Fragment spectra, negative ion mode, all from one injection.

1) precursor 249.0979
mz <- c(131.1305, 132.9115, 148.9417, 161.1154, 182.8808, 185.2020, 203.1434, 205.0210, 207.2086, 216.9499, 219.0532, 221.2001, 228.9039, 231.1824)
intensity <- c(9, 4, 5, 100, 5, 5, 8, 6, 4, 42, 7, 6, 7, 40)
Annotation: Ion formula probably C10H17O7-. This scan alone may not settle the call. Much of the strong signal is not assigned to this ion. Retention time: 29.2 min. Energy setting: 35.

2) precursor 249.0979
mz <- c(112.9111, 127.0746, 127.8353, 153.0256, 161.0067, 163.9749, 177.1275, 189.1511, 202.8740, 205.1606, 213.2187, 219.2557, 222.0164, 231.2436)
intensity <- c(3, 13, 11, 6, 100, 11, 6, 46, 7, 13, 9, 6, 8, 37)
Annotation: Ion formula probably C10H17O7-. This ion alone may not settle the call. Much of the strong signal is not assigned to this ion. Retention time: 29.1 min. Energy setting: 35.

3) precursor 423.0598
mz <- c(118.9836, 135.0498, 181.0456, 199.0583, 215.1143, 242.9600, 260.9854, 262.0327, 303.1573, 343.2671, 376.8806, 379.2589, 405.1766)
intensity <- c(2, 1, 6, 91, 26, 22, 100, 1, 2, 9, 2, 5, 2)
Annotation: C15H19O12S-; most likely C15H20O12S as [M-H]-. No structure assigned. This scan alone may not settle the call. Retention time: 28.8 min. Energy setting: 35.
Ranked candidates for C15H20O12S [M-H]-: O=C(O)C(Cc1ccc(OS(=O)(=O)O)cc1)OC1OC(CO)C(O)C(O)C1O (in silico) (7%); O=C(OC1OC(CO)C(O)C(O)C1O)C(O)Cc1ccc(OS(=O)(=O)O)cc1 (in silico) (5%); something else (88%)
Peak formulas, by exact mass: 199.0583: C13H11S-

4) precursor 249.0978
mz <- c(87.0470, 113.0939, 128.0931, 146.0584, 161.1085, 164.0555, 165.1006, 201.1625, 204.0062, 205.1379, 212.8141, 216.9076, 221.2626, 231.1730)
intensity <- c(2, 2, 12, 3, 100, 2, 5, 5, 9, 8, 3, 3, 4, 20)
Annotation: Ion formula probably C10H17O7-. This ion alone may not settle the call. Much of the strong signal is not assigned to this ion. Retention time: 28.9 min. Energy setting: 35.

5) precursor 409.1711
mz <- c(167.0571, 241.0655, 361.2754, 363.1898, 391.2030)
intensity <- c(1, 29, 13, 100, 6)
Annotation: Ion formula probably C17H29O11-. This scan alone may not settle the call. Much of the strong signal is not assigned to this ion. Retention time: 29.4 min. Energy setting: 35.

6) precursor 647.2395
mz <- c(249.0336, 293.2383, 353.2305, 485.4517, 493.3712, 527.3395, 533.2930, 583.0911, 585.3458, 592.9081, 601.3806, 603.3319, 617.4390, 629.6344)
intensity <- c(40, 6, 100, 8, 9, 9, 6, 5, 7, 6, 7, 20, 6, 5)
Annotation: Ranked ion formulas (unconfirmed): C38H35N2O8- (score 0.13, explains 30%). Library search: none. Retention time: 29.3 min. Energy setting: 35.

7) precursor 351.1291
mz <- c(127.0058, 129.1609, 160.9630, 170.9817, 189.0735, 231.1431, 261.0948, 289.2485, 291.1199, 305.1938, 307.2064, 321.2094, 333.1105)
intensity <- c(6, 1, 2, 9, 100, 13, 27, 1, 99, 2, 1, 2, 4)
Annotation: Ion formula probably C14H23O10-. This scan alone may not settle the call. Much of the strong signal is not assigned to this ion. Retention time: 29.5 min. Energy setting: 35.

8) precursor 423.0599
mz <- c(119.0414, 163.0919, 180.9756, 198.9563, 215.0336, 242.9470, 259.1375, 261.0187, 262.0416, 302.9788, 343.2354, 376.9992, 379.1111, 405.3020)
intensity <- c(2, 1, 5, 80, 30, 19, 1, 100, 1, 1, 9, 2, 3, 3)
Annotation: Ion formula C15H19O12S-; adduct and structure open. This scan alone may not settle the call. Retention time: 28.9 min. Energy setting: 35.

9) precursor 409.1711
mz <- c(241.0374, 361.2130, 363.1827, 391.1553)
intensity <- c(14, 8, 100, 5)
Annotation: Ion formula probably C17H29O11-. This scan alone may not settle the call. Much of the strong signal is not assigned to this ion. Retention time: 29.5 min. Energy setting: 35.

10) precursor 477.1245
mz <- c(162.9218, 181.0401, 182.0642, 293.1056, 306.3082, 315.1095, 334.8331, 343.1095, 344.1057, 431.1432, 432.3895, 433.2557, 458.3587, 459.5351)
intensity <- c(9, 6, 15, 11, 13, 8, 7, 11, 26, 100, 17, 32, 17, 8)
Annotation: Ion formula probably C19H25O14-. This scan alone may not settle the call. Much of the strong signal is not assigned to this ion. Retention time: 29.6 min. Energy setting: 35.

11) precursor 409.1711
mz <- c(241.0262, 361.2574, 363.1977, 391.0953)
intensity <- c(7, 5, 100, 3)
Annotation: Ion formula probably C17H29O11-. This scan alone may not settle the call. Much of the strong signal is not assigned to this ion. Retention time: 29.5 min. Energy setting: 35.

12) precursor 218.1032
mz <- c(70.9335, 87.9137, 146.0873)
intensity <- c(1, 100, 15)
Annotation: Ion formula probably C9H16NO5-. Much of the strong signal is not assigned to this ion. Retention time: 29.5 min. Energy setting: 35.

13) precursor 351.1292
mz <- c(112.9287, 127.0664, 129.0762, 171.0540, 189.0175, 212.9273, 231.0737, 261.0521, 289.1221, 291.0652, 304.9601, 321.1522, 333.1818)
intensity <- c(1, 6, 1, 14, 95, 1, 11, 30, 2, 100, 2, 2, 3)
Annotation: Ion formula probably C14H23O10-. This scan alone may not settle the call. Much of the strong signal is not assigned to this ion. Retention time: 29.5 min. Energy setting: 35.

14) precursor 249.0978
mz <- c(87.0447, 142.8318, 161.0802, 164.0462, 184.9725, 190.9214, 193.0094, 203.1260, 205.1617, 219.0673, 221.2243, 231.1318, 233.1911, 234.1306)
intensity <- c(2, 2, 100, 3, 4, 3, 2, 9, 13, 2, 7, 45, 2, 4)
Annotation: Ion formula probably C10H17O7-. This scan alone may not settle the call. Much of the strong signal is not assigned to this ion. Retention time: 29.2 min. Energy setting: 35.

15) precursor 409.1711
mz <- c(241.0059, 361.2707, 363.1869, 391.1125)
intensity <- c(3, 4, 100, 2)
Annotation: Ion formula probably C17H29O11-. This scan alone may not settle the call. Much of the strong signal is not assigned to this ion. Retention time: 29.6 min. Energy setting: 35.

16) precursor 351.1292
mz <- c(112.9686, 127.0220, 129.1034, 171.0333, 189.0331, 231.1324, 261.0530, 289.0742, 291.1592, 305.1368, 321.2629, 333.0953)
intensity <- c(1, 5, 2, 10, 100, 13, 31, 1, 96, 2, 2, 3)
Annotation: Ion formula probably C14H23O10-. This scan alone may not settle the call. Much of the strong signal is not assigned to this ion. Retention time: 29.5 min. Energy setting: 35.

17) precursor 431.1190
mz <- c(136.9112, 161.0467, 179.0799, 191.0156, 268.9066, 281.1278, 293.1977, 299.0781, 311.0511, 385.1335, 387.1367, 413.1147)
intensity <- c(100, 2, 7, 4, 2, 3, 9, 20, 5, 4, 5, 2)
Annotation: Ion formula probably C18H23O12-. This ion alone may not settle the call. Much of the strong signal is not assigned to this ion. Retention time: 29.6 min. Energy setting: 35.

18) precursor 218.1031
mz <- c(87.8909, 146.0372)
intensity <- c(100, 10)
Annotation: Ion formula probably C9H16NO5-. This scan alone may not settle the call. Much of the strong signal is not assigned to this ion. Retention time: 29.6 min. Energy setting: 35.

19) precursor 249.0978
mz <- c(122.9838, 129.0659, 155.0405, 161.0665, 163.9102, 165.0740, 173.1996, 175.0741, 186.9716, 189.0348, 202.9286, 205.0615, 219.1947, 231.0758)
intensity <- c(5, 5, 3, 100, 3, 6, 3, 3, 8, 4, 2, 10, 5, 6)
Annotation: Ion formula probably C10H17O7-. This ion alone may not settle the call. Retention time: 28.9 min. Energy setting: 35.

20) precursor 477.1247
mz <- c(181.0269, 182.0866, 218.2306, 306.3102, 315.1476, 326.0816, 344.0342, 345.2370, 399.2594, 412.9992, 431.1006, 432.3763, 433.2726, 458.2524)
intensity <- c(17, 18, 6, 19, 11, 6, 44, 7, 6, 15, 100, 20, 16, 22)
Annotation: Ion formula probably C19H25O14-. This scan alone may not settle the call. Much of the strong signal is not assigned to this ion. Retention time: 29.6 min. Energy setting: 35.

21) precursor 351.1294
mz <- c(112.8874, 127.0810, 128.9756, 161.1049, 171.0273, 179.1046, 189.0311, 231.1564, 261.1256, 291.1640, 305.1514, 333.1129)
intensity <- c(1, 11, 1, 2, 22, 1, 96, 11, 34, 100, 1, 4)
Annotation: Ion formula probably C14H23O10-. This scan alone may not settle the call. Much of the strong signal is not assigned to this ion. Retention time: 29.4 min. Energy setting: 35.

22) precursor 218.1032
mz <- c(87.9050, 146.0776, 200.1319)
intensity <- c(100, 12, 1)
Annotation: Ion formula probably C9H16NO5-. Much of the strong signal is not assigned to this ion. Retention time: 29.6 min. Energy setting: 35.

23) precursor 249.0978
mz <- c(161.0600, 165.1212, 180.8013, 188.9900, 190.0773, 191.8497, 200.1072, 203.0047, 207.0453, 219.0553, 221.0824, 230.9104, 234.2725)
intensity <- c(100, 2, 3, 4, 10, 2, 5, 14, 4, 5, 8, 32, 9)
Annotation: Ion formula probably C10H17O7-. This ion alone may not settle the call. Retention time: 29.0 min. Energy setting: 35.

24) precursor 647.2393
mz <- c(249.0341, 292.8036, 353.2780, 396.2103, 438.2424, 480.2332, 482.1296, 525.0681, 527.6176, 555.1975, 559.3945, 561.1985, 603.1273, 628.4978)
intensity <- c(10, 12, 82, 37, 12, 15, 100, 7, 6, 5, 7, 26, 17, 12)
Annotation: Ranked ion formulas (unconfirmed): C30H39N4O10S- (score 0.10, explains 66%). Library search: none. Retention time: 28.9 min. Energy setting: 35.

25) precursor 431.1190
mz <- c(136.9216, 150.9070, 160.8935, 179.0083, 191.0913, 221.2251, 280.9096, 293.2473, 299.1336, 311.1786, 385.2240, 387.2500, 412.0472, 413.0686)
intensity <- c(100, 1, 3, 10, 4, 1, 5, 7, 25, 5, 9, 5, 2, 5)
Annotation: Ion formula probably C18H23O12-. This ion alone may not settle the call. Much of the strong signal is not assigned to this ion. Retention time: 29.6 min. Energy setting: 35.

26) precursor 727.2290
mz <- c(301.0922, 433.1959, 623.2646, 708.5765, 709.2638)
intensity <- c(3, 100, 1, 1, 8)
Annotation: Ranked ion formulas (unconfirmed): C23H44N4O20P- (score 0.66, explains 77%). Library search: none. Retention time: 29.0 min. Energy setting: 35.

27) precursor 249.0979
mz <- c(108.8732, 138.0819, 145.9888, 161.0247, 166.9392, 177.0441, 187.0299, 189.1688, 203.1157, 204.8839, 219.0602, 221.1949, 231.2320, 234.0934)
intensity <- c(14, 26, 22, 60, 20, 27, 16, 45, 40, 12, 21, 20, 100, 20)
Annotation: Ion formula probably C10H17O7-. This scan alone may not settle the call. Much of the strong signal is not assigned to this ion. Retention time: 29.1 min. Energy setting: 35.

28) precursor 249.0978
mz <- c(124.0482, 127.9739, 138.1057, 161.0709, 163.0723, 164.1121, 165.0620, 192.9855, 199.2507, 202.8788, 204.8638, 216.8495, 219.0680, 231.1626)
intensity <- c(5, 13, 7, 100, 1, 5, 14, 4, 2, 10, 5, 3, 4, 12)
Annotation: Ion formula probably C10H17O7-. This ion alone may not settle the call. Much of the strong signal is not assigned to this ion. Retention time: 29.0 min. Energy setting: 35.

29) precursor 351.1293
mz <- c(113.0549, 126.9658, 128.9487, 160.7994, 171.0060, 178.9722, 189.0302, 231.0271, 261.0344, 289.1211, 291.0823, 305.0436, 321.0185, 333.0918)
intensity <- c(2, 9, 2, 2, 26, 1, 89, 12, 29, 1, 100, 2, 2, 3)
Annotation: Ion formula probably C14H23O10-. This scan alone may not settle the call. Much of the strong signal is not assigned to this ion. Retention time: 29.3 min. Energy setting: 35.

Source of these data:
Listed for the study as a whole: Petroselinum crispum, blank sample
MS platform: LTQ-FT (Thermo Fisher Scientific)
Sample metadata: tissue: root; treatment: cultivation shelf grown; organism: Petroselinum crispum; cultivar: Paramount
Study: LC-MS analysis of parsley
